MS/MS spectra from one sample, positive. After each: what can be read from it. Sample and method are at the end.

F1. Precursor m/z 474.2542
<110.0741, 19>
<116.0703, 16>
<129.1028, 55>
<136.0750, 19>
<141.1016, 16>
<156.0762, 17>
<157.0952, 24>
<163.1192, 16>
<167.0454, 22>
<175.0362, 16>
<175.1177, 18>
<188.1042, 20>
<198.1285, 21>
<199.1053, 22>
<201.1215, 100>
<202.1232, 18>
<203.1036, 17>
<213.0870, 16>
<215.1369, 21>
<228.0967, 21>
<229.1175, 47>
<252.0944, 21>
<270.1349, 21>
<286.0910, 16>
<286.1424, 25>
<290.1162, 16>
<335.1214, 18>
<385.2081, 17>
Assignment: C20H36N5O8+; most likely C20H35N5O8 as [M+H]+. No structure assigned. This scan alone may not settle the call. (p = 0.86). Elutes at 2.6 min.
Peaks:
- 116.0703 = C5H10NO2+
- 136.0750 = C8H10NO+
- 141.1016 = C7H13N2O+
- 156.0762 = C6H10N3O2+
- 175.0362 = C8H5N3O2+•
- 175.1177 = C6H15N4O2+
- 199.1053 = C7H13N5O2+•
- 201.1215 = C9H17N2O3+
- 203.1036 = C11H13N3O+•
- 213.0870 = C9H13N2O4+
- 215.1369 = C10H19N2O3+
- 228.0967 = C9H14N3O4+
- 229.1175 = C10H17N2O4+
- 286.0910 = C12H16NO7+ (C8H20N4O lost)
- 286.1424 = C17H20NO3+ (C3H16N4O5 lost)

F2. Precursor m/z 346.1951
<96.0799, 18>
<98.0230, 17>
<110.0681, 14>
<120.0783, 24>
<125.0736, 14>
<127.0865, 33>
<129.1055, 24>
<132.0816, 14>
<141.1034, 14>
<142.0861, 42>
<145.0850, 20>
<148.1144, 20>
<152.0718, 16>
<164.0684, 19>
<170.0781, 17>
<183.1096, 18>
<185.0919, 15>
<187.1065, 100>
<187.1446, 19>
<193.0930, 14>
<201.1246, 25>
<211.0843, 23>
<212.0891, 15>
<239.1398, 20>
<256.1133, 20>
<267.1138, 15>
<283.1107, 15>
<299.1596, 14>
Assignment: Tentative composition C15H28N3O6+. This scan alone may not settle the call. Elutes at 2.7 min.

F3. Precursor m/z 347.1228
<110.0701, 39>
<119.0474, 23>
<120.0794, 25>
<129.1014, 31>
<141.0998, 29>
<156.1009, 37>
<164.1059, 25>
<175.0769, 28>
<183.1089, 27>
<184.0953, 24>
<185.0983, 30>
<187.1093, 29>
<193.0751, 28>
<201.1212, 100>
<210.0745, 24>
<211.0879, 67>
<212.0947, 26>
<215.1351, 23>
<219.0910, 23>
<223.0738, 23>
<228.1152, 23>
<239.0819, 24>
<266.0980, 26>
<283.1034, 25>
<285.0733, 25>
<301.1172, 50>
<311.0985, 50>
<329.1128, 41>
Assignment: Tentative composition C17H19N2O6+. Elutes at 2.8 min.

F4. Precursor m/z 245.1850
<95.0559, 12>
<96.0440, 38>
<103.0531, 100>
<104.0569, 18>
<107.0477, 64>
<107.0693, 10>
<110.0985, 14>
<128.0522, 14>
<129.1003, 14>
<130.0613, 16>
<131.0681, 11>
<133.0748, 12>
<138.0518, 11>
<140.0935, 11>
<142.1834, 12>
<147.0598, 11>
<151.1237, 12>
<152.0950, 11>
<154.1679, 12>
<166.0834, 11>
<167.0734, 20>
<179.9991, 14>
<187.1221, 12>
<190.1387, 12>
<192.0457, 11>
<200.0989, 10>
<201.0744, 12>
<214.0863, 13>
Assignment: Tentative composition C12H25N2O3+. This scan alone may not settle the call. Elutes at 2.8 min.

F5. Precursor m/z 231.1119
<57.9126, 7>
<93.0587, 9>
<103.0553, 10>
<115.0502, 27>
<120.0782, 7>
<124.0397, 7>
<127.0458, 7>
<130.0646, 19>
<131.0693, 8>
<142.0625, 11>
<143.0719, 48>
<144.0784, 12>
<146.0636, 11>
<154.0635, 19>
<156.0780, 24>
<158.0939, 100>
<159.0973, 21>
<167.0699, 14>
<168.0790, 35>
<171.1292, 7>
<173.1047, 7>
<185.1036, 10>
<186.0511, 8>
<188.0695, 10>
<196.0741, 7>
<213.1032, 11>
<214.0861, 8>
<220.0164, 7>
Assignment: The ion is C13H15N2O2+. This scan alone may not settle the call. Some main peaks are unassigned, so the spectrum may be mixed. Elutes at 2.7 min.

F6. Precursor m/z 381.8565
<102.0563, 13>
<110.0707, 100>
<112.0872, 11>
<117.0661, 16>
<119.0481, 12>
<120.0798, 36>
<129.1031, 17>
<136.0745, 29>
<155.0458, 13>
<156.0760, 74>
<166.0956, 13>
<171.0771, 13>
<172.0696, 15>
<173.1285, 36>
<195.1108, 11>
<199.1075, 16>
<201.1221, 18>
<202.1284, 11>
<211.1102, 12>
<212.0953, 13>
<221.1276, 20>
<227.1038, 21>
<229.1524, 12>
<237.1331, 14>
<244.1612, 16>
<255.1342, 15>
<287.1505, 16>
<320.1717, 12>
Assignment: Low-mass fragments fit 120.0798 C8H10N+. Elutes at 2.8 min.

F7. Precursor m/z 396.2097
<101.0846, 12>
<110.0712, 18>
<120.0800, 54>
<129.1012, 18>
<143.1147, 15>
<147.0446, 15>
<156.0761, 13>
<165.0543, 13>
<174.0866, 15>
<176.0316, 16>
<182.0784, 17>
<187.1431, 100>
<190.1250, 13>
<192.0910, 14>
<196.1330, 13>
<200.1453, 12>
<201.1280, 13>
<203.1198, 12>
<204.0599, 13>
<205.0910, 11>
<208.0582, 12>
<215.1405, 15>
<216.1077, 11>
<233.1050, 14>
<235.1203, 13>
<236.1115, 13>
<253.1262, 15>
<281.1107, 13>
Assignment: Low-mass fragments fit 120.0800 C8H10N+. Elutes at 2.7 min.

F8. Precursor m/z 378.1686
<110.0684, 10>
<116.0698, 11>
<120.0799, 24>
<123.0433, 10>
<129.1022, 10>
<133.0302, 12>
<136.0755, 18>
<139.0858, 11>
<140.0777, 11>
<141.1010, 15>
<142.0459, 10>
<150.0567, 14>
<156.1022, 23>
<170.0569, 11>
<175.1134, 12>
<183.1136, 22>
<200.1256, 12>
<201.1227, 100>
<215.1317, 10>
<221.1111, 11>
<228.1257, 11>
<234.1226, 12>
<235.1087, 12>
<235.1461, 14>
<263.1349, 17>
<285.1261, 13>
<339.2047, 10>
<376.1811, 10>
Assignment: Tentative composition C15H28N3O6S+. (p = 0.53). Elutes at 2.8 min.
Possible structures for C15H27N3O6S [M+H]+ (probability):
- Asp-Ile-Met, CCC(C)C(NC(=O)C(N)CC(=O)O)C(=O)NC(CCSC)C(=O)O 8%
- Asp-Leu-Met, CSCCC(NC(=O)C(CC(C)C)NC(=O)C(N)CC(=O)O)C(=O)O 6%
- Val-Glu-Met, CSCCC(NC(=O)C(CCC(=O)O)NC(=O)C(N)C(C)C)C(=O)O 5%
- other 81%
Peaks:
- 116.0698 = C5H10NO2+
- 120.0799 = C8H10N+
- 123.0433 = C7H7O2+
- 129.1022 = C6H13N2O+
- 133.0302 = C5H9O2S+
- 136.0755 = C8H10NO+
- 139.0858 = C7H11N2O+
- 141.1010 = C7H13N2O+
- 150.0567 = C5H12NO2S+
- 170.0569 = C8H10O4+•
- 175.1134 = C9H19OS+
- 201.1227 = C9H17N2O3+ (C6H11NO3S lost)
- 221.1111 = C8H17N2O5+ (C7H11NOS lost)
- 228.1257 = C14H16N2O+•
- 234.1226 = C12H16N3O2+ (C3H12O4S lost)
- 235.1087 = C9H19N2O3S+ (C6H9NO3 lost)
- 235.1461 = C10H23N2O2S+ (C5H5NO4 lost)
- 285.1261 = C13H21N2O3S+ (C2H7NO3 lost)

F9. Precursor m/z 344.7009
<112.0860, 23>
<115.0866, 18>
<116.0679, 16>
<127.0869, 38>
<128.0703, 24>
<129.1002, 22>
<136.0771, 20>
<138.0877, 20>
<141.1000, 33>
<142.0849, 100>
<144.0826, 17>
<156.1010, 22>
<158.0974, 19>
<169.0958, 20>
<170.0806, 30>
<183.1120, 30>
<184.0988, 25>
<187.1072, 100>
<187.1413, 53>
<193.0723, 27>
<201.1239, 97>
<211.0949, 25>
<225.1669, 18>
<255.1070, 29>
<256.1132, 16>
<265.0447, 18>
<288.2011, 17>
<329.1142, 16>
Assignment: Low-mass fragments fit 128.0703 C6H10NO2+, 115.0866 C5H11N2O+, 112.0860 C5H10N3+. Elutes at 2.7 min.

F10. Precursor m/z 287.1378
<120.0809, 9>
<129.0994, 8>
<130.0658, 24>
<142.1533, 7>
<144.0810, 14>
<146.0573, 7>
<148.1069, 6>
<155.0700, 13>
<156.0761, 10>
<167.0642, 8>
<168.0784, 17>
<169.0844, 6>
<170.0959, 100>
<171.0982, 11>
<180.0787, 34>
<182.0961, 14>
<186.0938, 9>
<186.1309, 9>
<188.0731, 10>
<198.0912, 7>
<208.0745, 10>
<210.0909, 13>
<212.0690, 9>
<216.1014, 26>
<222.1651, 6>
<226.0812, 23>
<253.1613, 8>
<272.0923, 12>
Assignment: Tentative composition C16H19N2O3+. (p = 0.60). Elutes at 2.8 min.
Peaks:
- 120.0809 = C8H10N+ (C8H9NO3 lost)
- 155.0700 = C8H11O3+ (C8H8N2 lost)
- 170.0959 = C12H12N+ (C4H7NO3 lost)
- 182.0961 = C13H12N+ (C3H7NO3 lost)
- 198.0912 = C13H12NO+ (C3H7NO2 lost)
- 208.0745 = C14H10NO+ (C2H9NO2 lost)
- 210.0909 = C14H12NO+ (C2H7NO2 lost)
- 212.0690 = C13H10NO2+ (C3H9NO lost)
- 216.1014 = C13H14NO2+ (C3H5NO lost)

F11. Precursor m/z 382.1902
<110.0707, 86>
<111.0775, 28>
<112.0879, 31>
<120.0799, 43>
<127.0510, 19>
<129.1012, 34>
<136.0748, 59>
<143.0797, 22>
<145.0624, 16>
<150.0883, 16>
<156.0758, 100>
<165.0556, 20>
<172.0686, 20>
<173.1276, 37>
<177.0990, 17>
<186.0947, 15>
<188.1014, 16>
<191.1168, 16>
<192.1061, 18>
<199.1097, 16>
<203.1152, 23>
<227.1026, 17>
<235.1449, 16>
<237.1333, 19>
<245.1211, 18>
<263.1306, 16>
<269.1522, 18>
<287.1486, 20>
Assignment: Low-mass fragments fit 156.0758 C6H10N3O2+, 120.0799 C8H10N+. Elutes at 2.8 min.

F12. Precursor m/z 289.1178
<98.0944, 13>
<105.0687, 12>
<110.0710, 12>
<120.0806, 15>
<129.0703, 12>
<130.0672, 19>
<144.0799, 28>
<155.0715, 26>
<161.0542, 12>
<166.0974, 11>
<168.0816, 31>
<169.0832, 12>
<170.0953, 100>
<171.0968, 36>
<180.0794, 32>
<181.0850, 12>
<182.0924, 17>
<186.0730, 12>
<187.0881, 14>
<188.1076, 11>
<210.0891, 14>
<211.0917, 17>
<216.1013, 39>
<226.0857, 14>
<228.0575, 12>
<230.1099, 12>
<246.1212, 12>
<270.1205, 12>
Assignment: C15H17N2O4+; most likely C15H16N2O4 as [M+H]+. No structure assigned. (p = 0.76). Elutes at 2.8 min.
Peaks:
- 105.0687 = C8H9+ (C7H8N2O4 lost)
- 120.0806 = C8H10N+ (C7H7NO4 lost)
- 144.0799 = C10H10N+ (C5H7NO4 lost)
- 155.0715 = C11H9N+•
- 161.0542 = C5H9N2O4+ (C10H8 lost)
- 166.0974 = C10H14O2+•
- 170.0953 = C12H12N+ (C3H5NO4 lost)
- 180.0794 = C13H10N+ (C2H7NO4 lost)
- 182.0924 = C10H14O3+•
- 210.0891 = C14H12NO+ (CH5NO3 lost)
- 216.1013 = C13H14NO2+ (C2H3NO2 lost)
- 226.0857 = C14H12NO2+ (CH5NO2 lost)

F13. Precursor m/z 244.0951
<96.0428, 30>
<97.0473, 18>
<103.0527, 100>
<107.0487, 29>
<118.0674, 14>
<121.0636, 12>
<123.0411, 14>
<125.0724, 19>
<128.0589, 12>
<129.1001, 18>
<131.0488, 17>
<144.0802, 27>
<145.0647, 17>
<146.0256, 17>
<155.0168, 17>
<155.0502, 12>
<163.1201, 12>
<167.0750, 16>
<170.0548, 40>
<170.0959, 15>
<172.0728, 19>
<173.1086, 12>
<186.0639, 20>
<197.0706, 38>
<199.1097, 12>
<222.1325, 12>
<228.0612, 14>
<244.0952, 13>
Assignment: Tentative composition C14H14NO3+. This scan alone may not settle the call. Some main peaks are unassigned, so the spectrum may be mixed. Elutes at 2.6 min.

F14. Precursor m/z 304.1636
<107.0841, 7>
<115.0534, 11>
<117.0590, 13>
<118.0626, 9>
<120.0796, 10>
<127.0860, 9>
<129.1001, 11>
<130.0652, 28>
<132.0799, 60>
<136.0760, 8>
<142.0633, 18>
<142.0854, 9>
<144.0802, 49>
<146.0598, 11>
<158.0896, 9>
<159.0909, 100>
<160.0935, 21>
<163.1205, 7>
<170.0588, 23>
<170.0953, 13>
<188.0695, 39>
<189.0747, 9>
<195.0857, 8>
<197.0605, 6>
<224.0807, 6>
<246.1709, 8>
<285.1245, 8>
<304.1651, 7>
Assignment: Tentatively tryptophylvaline, CC(C)C(NC(=O)C(N)Cc1c[nH]c2ccccc12)C(=O)O or a related isomer (C16H21N3O3, [M+H]+). Class: Carboxylic acids and derivatives. (p = 0.68). Elutes at 2.8 min.
Possible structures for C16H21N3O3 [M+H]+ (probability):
- tryptophylvaline, CC(C)C(NC(=O)C(N)Cc1c[nH]c2ccccc12)C(=O)O 68%
- other 32%
Peaks:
- 107.0841 = C8H11+ (C8H11N3O3 lost)
- 115.0534 = C9H7+ (C7H15N3O3 lost)
- 120.0796 = C8H10N+ (C8H12N2O3 lost)
- 127.0860 = C6H11N2O+ (C10H11NO2 lost)
- 130.0652 = C9H8N+ (C7H14N2O3 lost)
- 132.0799 = C9H10N+ (C7H12N2O3 lost)
- 142.0854 = C7H12NO2+ (C9H10N2O lost)
- 144.0802 = C10H10N+ (C6H12N2O3 lost)
- 146.0598 = C9H8NO+ (C7H14N2O2 lost)
- 159.0909 = C10H11N2+ (C6H11NO3 lost)
- 170.0588 = C11H8NO+ (C5H14N2O2 lost)
- 170.0953 = C12H12N+ (C4H10N2O3 lost)
- 188.0695 = C11H10NO2+ (C5H12N2O lost)
- 224.0807 = C13H10N3O+ (C3H12O2 lost)
- 304.1651 = C16H22N3O3+ precursor

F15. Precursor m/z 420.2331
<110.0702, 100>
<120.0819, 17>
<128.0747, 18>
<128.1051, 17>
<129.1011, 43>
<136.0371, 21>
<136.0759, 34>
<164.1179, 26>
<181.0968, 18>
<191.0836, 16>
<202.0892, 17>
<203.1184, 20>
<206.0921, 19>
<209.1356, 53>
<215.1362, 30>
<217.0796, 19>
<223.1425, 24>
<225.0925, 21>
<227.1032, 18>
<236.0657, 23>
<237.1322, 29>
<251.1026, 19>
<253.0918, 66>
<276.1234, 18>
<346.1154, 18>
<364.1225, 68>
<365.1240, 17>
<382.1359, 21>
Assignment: Low-mass fragments fit 110.0702 C5H8N3+. Elutes at 2.9 min.

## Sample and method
Listed for the study as a whole: Homo sapiens, Rattus norvegicus
Mass spectrometer: maXis
Preparation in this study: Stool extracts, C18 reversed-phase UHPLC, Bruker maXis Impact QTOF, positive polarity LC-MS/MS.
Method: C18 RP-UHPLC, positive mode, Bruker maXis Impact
Material: stool
Dataset: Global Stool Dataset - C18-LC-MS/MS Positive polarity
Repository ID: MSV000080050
